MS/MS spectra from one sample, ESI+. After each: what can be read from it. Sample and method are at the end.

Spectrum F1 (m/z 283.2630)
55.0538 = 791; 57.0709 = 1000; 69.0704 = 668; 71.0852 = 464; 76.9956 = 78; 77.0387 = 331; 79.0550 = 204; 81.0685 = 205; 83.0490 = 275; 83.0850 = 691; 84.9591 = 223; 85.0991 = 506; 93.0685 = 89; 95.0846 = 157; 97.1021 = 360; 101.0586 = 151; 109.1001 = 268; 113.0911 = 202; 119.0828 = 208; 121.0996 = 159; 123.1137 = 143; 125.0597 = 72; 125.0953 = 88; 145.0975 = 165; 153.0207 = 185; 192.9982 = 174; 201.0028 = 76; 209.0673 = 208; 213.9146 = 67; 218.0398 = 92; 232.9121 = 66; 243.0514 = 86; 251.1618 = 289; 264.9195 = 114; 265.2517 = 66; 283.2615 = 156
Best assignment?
The ion is C18H35O2+. Elutes at 897 s.
Peaks:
m/z 283.2615 precursor
m/z 265.2517 C18H33O+ (loss of H2O)
m/z 125.0953 C8H13O+
m/z 109.1001 C8H13+
m/z 97.1021 C7H13+
m/z 95.0846 C7H11+
m/z 83.0850 C6H11+
m/z 83.0490 C5H7O+
m/z 79.0550 C6H7+
m/z 77.0387 C6H5+
m/z 71.0852 C5H11+
m/z 69.0704 C5H9+
m/z 57.0709 C4H9+
m/z 55.0538 C4H7+

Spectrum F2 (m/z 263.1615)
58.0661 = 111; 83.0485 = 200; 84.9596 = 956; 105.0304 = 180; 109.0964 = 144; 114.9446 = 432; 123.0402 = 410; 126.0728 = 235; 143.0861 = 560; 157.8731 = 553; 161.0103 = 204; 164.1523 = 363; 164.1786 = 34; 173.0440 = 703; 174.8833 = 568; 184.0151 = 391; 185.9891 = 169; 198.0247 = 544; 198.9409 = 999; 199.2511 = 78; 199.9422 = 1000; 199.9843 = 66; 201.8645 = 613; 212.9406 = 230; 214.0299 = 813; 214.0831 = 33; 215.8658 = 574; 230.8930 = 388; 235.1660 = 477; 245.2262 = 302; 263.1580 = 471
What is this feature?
Precursor loses CO to 235.1660. No formula scored well. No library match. Elutes at 899 s.

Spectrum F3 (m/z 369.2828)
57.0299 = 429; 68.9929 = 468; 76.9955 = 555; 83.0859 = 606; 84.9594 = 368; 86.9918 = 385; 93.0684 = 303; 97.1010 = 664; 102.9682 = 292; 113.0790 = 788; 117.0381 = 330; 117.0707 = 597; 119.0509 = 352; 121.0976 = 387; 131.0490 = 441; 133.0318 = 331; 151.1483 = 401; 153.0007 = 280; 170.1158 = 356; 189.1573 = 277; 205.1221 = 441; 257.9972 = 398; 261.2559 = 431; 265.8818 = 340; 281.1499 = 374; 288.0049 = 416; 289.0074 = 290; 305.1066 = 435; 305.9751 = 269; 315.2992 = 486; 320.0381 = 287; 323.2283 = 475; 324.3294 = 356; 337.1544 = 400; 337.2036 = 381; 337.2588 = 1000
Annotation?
No formula scored well. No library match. Elutes at 901 s.

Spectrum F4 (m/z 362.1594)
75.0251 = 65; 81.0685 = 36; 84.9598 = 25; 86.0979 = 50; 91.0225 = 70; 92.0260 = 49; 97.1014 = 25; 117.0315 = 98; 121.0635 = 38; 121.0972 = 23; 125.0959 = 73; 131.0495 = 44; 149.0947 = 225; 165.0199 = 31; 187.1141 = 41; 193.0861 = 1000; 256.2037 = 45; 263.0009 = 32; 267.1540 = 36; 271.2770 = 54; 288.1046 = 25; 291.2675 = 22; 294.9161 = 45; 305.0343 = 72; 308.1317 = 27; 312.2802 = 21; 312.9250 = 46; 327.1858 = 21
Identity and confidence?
Ion formula probably C19H24NO6+. Elutes at 903 s.
Peaks:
m/z 193.0861 C11H13O3+
m/z 131.0495 C9H7O+
m/z 125.0959 C8H13O+

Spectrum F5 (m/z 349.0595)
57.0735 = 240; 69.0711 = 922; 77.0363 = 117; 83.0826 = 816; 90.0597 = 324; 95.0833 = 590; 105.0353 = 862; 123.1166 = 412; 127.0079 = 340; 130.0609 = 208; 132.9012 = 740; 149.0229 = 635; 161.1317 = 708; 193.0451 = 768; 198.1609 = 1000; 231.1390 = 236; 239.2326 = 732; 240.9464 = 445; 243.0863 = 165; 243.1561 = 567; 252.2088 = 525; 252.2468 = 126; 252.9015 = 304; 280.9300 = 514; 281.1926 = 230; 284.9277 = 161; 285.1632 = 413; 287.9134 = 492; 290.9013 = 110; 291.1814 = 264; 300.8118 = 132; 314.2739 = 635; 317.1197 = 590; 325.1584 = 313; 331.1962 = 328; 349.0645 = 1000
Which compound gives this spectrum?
No formula scored well. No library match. Elutes at 904 s.

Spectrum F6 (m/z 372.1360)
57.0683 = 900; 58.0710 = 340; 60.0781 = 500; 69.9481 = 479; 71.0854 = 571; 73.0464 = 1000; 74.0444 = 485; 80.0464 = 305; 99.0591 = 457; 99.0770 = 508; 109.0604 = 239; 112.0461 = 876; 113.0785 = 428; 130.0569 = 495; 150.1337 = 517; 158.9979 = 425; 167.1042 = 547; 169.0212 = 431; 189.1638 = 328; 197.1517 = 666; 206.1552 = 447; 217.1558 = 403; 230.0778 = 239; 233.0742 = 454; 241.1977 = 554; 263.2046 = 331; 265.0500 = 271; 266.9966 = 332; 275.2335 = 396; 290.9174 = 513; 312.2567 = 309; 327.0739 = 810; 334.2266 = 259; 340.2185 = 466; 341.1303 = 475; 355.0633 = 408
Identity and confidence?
No formula scored well. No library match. Elutes at 906 s.

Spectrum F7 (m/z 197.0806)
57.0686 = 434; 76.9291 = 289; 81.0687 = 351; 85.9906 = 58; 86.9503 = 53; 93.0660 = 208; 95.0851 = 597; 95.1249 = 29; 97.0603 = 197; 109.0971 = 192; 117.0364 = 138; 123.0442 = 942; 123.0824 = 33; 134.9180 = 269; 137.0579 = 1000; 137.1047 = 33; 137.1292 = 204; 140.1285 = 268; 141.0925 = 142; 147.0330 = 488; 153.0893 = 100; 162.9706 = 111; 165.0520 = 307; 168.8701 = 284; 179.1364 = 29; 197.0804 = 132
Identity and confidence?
The ion is C10H13O4+. A better scan would help confirm this. Much of the strong signal is not assigned to this ion. Elutes at 906 s.

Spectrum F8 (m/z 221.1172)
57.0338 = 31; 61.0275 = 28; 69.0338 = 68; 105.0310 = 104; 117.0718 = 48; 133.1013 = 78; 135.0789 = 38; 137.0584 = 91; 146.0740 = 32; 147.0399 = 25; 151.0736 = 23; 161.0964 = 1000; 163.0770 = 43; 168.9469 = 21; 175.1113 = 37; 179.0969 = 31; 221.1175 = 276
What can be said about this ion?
Ion formula probably C13H17O3+. This ion alone may not settle the call. Elutes at 907 s.
Peaks:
m/z 221.1175 precursor
m/z 161.0964 C11H13O+ (loss of C2H4O2)
m/z 133.1013 C10H13+ (loss of C3H4O3)
m/z 69.0338 C4H5O+

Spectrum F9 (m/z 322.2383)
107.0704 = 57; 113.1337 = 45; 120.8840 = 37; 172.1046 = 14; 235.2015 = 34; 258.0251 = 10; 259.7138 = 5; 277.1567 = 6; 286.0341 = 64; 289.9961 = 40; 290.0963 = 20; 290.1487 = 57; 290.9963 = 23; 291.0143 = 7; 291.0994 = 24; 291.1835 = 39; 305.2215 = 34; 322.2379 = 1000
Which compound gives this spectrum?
Ion formula probably C19H32NO3+. Elutes at 908 s.

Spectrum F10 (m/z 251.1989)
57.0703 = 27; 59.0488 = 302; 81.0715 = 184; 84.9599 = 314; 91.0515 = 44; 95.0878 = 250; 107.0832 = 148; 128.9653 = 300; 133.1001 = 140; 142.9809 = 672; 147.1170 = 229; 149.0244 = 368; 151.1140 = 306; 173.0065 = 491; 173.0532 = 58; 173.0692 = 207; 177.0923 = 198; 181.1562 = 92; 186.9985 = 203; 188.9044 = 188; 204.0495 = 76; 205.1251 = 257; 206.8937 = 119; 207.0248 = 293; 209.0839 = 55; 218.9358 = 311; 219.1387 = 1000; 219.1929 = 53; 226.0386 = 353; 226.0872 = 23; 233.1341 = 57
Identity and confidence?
No formula scored well. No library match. Elutes at 909 s.

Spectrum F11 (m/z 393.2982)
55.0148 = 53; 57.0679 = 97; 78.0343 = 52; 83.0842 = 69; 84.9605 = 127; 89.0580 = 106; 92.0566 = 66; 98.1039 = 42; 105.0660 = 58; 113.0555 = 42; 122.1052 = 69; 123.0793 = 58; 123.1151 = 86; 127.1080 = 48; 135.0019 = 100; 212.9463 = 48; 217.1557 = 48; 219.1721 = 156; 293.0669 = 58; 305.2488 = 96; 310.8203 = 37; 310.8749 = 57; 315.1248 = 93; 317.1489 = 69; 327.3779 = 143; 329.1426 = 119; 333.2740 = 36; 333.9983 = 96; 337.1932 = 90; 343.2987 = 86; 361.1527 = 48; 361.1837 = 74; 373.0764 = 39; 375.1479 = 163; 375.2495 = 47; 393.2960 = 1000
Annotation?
Precursor loses C2H4O2 to 333.2740. No formula scored well. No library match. Elutes at 912 s.

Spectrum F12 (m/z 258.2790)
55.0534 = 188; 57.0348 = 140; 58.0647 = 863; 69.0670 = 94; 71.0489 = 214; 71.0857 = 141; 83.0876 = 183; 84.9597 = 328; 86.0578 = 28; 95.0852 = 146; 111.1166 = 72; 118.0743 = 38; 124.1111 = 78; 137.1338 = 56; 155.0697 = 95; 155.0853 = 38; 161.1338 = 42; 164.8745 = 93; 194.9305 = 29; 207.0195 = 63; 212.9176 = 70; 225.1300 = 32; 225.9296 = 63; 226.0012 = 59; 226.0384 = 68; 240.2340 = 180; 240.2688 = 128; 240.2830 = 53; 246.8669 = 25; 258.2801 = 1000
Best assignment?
Ion formula probably C16H36NO+. Elutes at 913 s.
Peaks:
m/z 258.2801 precursor
m/z 240.2688 C16H34N+ (loss of H2O)
m/z 137.1338 C10H17+
m/z 111.1166 C8H15+
m/z 95.0852 C7H11+
m/z 71.0857 C5H11+
m/z 71.0489 C4H7O+
m/z 58.0647 C3H8N+
m/z 57.0348 C3H5O+
m/z 55.0534 C4H7+

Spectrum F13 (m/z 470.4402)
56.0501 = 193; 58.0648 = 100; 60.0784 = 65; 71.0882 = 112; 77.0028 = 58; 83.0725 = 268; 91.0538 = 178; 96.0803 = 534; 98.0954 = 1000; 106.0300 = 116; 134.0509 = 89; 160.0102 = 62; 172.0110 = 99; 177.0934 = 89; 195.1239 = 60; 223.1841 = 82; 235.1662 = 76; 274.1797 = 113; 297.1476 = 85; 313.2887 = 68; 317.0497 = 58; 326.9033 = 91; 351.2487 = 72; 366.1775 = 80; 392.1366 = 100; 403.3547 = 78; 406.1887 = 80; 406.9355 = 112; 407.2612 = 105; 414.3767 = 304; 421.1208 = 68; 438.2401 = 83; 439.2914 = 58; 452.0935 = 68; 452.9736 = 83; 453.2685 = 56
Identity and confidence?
Precursor loses C4H8 to 414.3767. Formula candidates: C32H56NO+, score 0.58. Top candidate: [M+H]+ of C32H55NO. Under C32H56NO+: main product ions: 414.3767 C28H48NO+, 313.2887 C23H37+, 106.0300 C6H4NO+, 98.0954 C6H12N+, 96.0803 C6H10N+, 91.0538 C7H7+, 58.0648 C3H8N+, 56.0501 C3H6N+. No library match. Elutes at 915 s.

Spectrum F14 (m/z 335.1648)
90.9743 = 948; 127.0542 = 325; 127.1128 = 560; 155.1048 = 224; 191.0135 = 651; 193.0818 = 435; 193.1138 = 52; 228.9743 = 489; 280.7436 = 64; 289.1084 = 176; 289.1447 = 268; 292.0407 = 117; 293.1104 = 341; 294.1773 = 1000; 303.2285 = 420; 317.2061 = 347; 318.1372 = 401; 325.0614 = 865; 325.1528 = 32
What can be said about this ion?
Precursor loses NH3 to 318.1372. No formula scored well. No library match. Elutes at 915 s.

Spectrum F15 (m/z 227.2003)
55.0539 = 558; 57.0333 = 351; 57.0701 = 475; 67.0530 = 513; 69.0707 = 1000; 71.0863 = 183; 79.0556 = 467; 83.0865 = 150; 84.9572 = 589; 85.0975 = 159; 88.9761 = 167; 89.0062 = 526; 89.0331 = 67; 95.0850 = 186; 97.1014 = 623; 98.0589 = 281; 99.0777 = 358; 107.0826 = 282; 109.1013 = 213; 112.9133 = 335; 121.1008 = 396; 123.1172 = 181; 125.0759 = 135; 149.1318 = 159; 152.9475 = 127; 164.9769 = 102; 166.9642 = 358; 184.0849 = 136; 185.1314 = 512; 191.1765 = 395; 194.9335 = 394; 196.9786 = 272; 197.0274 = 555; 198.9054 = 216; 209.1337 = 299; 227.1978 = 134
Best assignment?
The ion is C14H27O2+. Elutes at 916 s.

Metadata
Instrument: 6545 Q-TOF LC/MS
Run type: blank
Data set: Untargeted metabolomics of mice BALF (treatment of ARDS with EVs)
Tags: BALF, Mouse, ARDS, Lung inflammation, Extracellular vesicles
Repository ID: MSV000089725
